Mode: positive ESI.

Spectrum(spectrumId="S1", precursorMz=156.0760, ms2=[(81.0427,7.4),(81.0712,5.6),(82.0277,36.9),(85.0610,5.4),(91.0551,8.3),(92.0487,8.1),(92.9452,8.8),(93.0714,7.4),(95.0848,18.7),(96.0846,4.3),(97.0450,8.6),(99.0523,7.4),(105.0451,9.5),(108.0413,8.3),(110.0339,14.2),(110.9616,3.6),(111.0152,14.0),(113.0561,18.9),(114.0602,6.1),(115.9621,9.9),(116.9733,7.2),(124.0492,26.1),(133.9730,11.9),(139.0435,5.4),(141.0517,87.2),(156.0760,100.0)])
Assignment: C6H10N3O2+; most likely C6H9N3O2 as [M+H]+. No structure assigned. A better scan would help confirm this. Retention 147 s.
Chance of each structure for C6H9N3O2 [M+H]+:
  4-Amino-2,6-dimethoxypyrimidine, COc1cc(N)nc(OC)n1, p=0.40
  not listed, p=0.60
Assigned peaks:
  156.0760: precursor
  141.0517: C5H7N3O2+•
  124.0492: C5H6N3O+
  110.0339: C4H4N3O+
  82.0277: C4H4NO+

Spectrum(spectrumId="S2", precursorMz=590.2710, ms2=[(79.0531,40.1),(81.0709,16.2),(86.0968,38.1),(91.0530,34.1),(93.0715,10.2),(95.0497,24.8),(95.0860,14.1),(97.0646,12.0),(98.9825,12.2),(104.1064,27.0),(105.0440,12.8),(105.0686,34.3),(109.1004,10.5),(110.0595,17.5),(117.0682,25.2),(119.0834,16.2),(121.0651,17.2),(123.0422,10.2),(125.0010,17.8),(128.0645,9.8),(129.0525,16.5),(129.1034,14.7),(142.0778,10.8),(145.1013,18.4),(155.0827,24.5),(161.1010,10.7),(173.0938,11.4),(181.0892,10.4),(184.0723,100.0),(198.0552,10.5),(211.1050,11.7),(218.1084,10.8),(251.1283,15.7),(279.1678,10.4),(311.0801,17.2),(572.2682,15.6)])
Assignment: Small ions: 145.1013 C11H13+, 121.0651 C8H9O+, 109.1004 C8H13+, 105.0440 C6H5N2+, 104.1064 C5H14NO+, 95.0860 C7H11+, 95.0497 C6H7O+, 86.0968 C5H12N+. Retention 149 s.

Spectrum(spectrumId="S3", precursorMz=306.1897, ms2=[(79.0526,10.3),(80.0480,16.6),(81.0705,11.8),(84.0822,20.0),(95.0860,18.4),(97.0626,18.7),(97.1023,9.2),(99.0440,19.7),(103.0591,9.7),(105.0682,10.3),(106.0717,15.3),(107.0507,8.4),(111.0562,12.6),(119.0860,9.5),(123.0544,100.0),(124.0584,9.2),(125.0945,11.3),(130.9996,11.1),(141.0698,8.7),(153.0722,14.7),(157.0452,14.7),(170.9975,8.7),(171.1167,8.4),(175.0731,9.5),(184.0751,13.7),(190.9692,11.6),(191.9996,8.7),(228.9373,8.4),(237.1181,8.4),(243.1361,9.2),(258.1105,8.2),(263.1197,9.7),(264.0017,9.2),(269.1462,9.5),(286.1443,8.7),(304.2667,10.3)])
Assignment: Small ions: 171.1167 C13H15+, 119.0860 C9H11+, 95.0860 C7H11+, 81.0705 C6H9+. Retention 150 s.

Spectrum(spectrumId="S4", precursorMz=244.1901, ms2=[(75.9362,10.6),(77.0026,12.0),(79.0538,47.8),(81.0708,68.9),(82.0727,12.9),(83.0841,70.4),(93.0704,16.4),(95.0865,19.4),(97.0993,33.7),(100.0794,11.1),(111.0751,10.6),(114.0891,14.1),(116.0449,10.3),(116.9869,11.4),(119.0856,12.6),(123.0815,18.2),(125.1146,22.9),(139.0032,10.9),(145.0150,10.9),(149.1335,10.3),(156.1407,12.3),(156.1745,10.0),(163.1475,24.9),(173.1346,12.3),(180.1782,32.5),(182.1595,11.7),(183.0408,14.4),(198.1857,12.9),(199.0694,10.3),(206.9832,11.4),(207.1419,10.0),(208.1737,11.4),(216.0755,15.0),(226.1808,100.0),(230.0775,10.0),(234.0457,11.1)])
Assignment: Ion formula C13H26NO3+; adduct and structure open. A better scan would help confirm this. Retention 151 s.

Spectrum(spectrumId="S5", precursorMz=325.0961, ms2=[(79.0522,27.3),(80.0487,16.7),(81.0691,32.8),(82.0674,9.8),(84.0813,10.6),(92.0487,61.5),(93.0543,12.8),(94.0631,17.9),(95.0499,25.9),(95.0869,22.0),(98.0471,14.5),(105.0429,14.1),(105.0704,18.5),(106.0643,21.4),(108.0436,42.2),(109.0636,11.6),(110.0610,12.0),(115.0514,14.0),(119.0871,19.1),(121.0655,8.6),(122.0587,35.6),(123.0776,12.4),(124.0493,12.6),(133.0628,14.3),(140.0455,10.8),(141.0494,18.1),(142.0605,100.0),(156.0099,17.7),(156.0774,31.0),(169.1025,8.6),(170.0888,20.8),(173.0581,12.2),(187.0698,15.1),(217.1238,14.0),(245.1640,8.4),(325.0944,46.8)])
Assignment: C13H17N4O4S+; most likely C13H16N4O4S as [M+H]+. No structure assigned. Class: Benzene and substituted derivatives. Retention 152 s.
Chance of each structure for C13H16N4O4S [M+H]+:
  CCOCn1ccc(NS(=O)(=O)c2ccc(N)cc2)nc1=O, p=0.15
  CCOc1ncnc(NS(=O)(=O)c2ccc(N)cc2)c1OC, p=0.06
  not listed, p=0.79
Assigned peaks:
  325.0944: precursor
  187.0698: C7H11N2O4+
  173.0581: C11H9O2+
  169.1025: C10H17S+
  156.0099: C6H6NO2S+
  142.0605: C5H8N3O2+
  140.0455: C5H6N3O2+
  133.0628: C7H7N3+•
  124.0493: C5H6N3O+
  123.0776: C6H9N3+•
  122.0587: C7H8NO+
  109.0636: C7H9O+
  108.0436: C6H6NO+
  106.0643: C7H8N+
  105.0704: C8H9+
  92.0487: C6H6N+
  84.0813: C5H10N+
  81.0691: C6H9+
  80.0487: C5H6N+

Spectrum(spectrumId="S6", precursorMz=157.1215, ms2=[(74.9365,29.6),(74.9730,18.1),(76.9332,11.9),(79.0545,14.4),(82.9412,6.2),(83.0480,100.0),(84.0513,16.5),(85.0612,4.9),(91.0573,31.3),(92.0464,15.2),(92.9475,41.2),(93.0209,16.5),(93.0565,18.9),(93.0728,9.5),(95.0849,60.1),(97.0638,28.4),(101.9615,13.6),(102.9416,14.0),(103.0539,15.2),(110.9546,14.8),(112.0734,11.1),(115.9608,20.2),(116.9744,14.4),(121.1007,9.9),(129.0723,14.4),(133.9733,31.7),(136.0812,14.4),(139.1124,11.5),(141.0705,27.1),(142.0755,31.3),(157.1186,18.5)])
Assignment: Best ion formula, uncertain: C9H17O2+. Much of the strong signal is not assigned to this ion. Retention 152 s.

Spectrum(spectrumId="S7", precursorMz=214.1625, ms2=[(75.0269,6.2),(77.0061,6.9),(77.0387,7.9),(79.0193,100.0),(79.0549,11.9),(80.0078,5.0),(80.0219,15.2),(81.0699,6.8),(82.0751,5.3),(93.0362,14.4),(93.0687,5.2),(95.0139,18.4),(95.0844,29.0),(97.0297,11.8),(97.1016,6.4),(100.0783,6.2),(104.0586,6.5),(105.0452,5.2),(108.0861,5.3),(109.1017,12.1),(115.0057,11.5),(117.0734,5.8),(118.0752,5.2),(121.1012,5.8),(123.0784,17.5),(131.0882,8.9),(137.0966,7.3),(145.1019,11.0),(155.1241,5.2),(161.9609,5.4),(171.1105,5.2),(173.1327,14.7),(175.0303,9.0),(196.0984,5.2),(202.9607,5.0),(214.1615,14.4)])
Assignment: Small ions: 109.1017 C8H13+, 97.1016 C7H13+, 81.0699 C6H9+. Retention 153 s.

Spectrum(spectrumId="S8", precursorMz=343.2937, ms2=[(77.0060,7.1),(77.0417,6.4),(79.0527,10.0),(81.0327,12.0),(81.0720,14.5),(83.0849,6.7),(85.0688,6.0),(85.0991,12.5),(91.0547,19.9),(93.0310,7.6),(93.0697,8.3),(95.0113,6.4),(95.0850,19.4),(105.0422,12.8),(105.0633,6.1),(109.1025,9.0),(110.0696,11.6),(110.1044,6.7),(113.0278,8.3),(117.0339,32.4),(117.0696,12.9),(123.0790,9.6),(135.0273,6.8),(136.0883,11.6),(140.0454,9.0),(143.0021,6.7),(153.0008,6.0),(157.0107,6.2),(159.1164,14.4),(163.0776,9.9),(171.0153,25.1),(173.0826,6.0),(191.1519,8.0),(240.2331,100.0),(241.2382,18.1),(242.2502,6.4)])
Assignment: Best ion formula, uncertain: C19H39N2O3+. Retention 156 s.

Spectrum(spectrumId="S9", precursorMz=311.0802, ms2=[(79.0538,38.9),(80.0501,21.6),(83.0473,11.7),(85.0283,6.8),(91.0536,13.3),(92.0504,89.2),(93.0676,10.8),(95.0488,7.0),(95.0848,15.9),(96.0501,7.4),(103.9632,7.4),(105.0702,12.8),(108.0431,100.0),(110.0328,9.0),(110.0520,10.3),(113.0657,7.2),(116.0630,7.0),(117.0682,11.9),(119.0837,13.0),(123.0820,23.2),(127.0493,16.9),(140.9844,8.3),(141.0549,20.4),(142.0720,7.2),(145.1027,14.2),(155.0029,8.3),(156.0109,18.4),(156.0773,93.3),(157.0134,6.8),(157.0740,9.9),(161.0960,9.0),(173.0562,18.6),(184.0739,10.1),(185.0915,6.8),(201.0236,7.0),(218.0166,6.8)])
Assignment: Small ions: 105.0702 C8H9+, 95.0848 C7H11+, 91.0536 C7H7+, 85.0283 C4H5O2+, 80.0501 C5H6N+, 79.0538 C6H7+. Retention 161 s.

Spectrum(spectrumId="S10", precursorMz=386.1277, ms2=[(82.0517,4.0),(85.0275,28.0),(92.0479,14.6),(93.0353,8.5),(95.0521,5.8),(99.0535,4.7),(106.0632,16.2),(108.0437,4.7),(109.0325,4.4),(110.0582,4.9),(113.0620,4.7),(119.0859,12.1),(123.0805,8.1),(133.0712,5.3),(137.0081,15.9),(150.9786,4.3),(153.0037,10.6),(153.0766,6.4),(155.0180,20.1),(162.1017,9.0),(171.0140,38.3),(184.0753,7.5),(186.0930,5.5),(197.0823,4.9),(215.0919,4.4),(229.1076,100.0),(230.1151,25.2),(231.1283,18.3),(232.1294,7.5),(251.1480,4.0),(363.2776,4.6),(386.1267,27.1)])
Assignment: C18H20N5O3S+; most likely C18H19N5O3S as [M+H]+. No structure assigned. Retention 162 s.
Assigned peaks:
  386.1267: precursor
  229.1076: C12H13N4O+
  215.0919: C11H11N4O+
  162.1017: C9H12N3+
  155.0180: C4H3N4O3+
  153.0766: C6H9N4O+
  153.0037: C4HN4O3+
  137.0081: C4HN4O2+
  123.0805: C8H11O+
  119.0859: C9H11+
  108.0437: C6H6NO+
  92.0479: C6H6N+
  85.0275: C4H5O2+

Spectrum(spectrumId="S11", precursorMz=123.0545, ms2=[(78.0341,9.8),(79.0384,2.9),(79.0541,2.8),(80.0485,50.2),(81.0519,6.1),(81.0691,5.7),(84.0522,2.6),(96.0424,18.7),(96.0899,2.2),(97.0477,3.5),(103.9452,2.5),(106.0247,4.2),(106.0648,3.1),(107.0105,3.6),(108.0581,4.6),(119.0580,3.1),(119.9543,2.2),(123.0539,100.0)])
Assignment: Likely Nicotinamide, NC(=O)c1cccnc1 (C6H6N2O, [M+H]+). Class: Pyridines and derivatives. A better scan would help confirm this. Retention 163 s.
Chance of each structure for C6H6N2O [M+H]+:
  Nicotinamide, NC(=O)c1cccnc1, p=0.87
  not listed, p=0.13
Assigned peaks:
  123.0539: precursor
  80.0485: C5H6N+
  78.0341: C5H4N+

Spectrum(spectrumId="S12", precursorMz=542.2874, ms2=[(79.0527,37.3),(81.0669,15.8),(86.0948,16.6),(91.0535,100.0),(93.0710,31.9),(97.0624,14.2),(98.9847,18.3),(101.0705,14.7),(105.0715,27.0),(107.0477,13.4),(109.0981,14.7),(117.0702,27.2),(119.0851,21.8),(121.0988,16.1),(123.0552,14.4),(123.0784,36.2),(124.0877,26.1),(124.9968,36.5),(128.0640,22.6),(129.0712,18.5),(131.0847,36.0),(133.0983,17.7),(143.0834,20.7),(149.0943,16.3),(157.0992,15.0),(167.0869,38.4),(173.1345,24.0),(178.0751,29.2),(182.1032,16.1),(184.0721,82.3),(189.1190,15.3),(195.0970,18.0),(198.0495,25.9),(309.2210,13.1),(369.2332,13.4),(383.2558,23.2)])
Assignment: Small ions: 131.0847 C10H11+, 119.0851 C9H11+, 117.0702 C9H9+, 101.0705 C4H9N2O+, 91.0535 C7H7+, 86.0948 C5H12N+. Retention 165 s.

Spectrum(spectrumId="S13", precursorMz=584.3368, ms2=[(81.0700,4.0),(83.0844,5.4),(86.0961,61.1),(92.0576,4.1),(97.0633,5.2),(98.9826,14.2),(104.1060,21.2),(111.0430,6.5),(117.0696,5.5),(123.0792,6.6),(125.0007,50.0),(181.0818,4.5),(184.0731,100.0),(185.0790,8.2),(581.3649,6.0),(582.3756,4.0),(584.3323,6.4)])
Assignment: Probably PC 22:5, C30H50NO8P, as [M+H]+. Retention 165 s.
Assigned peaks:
  584.3323: precursor
  123.0792: C8H11O+
  117.0696: C9H9+
  111.0430: C6H7O2+
  104.1060: C5H14NO+
  98.9826: H4O4P+
  97.0633: C6H9O+
  86.0961: C5H12N+
  83.0844: C6H11+
  81.0700: C6H9+

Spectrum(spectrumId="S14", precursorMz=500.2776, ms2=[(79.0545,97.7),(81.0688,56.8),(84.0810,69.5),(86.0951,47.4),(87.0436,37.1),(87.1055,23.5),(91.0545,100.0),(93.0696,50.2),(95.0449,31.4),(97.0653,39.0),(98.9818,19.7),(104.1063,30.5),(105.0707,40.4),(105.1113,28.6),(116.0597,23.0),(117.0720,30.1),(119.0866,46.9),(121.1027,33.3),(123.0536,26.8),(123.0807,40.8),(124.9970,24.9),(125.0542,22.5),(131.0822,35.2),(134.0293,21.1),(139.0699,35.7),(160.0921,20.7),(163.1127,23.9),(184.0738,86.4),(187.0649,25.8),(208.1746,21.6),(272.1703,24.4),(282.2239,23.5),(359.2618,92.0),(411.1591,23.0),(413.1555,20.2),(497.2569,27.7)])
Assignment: Ion formula C25H43NO7P+; adduct and structure open. A better scan would help confirm this. Retention 166 s.

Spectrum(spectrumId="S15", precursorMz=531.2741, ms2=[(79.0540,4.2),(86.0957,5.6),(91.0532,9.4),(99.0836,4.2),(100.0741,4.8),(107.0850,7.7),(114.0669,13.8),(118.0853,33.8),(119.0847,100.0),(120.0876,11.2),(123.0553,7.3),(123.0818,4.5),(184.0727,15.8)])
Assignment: Small ions: 119.0847 C9H11+, 118.0853 C5H12NO2+, 107.0850 C8H11+, 91.0532 C7H7+, 86.0957 C5H12N+. Retention 168 s.

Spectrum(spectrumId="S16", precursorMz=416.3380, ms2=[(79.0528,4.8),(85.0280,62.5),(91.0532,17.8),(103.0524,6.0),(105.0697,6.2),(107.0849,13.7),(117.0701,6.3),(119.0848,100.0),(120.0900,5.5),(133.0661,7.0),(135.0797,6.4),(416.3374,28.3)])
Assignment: Ion formula C23H46NO5+; adduct and structure open. A better scan would help confirm this. Retention 172 s.
Assigned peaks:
  416.3374: precursor
  135.0797: C9H11O+
  119.0848: C9H11+
  117.0701: C9H9+
  107.0849: C8H11+
  105.0697: C8H9+
  91.0532: C7H7+
  85.0280: C4H5O2+
  79.0528: C6H7+

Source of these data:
Mass spectrometer: maXis
This injection: run type: pooled QC
Title: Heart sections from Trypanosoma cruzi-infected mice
